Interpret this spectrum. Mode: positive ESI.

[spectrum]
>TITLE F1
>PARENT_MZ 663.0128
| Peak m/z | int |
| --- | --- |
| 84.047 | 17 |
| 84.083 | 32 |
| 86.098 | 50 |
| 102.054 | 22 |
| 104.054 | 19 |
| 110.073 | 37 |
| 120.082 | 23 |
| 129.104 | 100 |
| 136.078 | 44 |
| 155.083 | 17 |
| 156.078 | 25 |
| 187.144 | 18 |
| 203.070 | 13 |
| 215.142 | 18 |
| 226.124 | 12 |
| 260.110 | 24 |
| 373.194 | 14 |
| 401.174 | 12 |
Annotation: Low-mass fragments fit 120.082 C8H10N+, 102.054 C4H8NO2+. Commonly read as 120.082 (phenylalanine immonium), though other structures fit. RT = 235 s

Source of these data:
Organism or sample type: Mus musculus
Instrument: impact
Study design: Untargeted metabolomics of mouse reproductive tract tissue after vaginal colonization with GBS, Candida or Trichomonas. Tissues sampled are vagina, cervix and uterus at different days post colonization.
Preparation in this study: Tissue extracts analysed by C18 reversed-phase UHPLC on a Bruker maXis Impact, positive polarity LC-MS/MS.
Material: cervix
Method: C18 RP-UHPLC positive maXis Impact
